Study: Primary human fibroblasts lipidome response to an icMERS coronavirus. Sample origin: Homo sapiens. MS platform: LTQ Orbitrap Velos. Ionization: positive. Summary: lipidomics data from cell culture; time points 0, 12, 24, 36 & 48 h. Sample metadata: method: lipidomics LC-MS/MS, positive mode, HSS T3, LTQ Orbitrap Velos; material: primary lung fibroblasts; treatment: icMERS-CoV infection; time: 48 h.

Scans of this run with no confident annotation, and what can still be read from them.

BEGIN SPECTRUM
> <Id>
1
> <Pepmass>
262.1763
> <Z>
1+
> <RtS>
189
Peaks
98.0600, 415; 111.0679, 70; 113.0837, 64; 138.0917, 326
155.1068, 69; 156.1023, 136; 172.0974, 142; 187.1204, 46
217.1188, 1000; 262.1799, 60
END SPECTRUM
Mass differences fit C2H7N to 217.1188. Tentative formulas, best first: C11H24N3O4+, score 0.68. If C11H24N3O4+: fragments: 217.1188 C9H17N2O4+, 172.0974 C8H14NO3+, 156.1023 C8H14NO2+, 155.1068 C9H15O2+, 138.0917 C8H12NO+, 98.0600 C5H8NO+.

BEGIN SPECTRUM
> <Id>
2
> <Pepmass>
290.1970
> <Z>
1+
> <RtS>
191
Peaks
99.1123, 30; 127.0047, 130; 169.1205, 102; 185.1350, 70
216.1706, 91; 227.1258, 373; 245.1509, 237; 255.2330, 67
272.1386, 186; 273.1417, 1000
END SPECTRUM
Tentative composition C14H28NO5+. A better scan would help confirm this. Much of the strong signal is not assigned to this ion.

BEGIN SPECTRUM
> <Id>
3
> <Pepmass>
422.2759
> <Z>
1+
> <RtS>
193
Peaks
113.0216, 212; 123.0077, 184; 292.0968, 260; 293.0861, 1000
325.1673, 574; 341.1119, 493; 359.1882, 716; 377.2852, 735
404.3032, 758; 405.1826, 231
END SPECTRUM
Composition C20H40NO8+; not identified further. A better scan would help confirm this. Much of the strong signal is not assigned to this ion.

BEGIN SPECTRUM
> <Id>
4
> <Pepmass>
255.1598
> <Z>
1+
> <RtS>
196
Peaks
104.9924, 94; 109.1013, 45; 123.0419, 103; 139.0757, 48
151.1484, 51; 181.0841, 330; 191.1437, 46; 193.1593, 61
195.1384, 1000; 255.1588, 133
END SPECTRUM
C14H23O4+; most likely C14H22O4 as [M+H]+. No structure assigned.
Annotated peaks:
- 109.1013 = C8H13+
- 139.0757 = C8H11O2+
- 151.1484 = C11H19+
- 191.1437 = C13H19O+ (CH2O2 + H2O lost)
- 193.1593 = C13H21O+ (CH2O3 lost)
- 195.1384 = C12H19O2+ (C2H4O2 lost)
- 255.1588 = C14H23O4+ precursor

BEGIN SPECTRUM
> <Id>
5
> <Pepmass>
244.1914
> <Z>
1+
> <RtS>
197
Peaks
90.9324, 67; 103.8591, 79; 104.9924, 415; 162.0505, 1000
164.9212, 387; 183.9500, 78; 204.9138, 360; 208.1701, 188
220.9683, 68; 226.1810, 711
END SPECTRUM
Composition C13H26NO3+; not identified further. A better scan would help confirm this. Much of the strong signal is not assigned to this ion.

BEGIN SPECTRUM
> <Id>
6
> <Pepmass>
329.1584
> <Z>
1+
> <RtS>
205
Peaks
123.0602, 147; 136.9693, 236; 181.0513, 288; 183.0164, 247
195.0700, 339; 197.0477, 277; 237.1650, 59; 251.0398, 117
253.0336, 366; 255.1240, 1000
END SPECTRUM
Tentative composition C14H26NaO7+. A better scan would help confirm this. Much of the strong signal is not assigned to this ion.

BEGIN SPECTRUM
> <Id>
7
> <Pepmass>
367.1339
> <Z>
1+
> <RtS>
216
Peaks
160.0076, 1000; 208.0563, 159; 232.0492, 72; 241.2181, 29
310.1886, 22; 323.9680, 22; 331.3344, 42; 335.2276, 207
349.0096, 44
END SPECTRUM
Composition C17H23N2O5S+; not identified further. A better scan would help confirm this.

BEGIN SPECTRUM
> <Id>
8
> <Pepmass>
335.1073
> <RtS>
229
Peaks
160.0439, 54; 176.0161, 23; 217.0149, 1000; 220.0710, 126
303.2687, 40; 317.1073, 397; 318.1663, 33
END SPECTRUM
Composition C16H19N2O4S+; not identified further. A better scan would help confirm this. Much of the strong signal is not assigned to this ion.
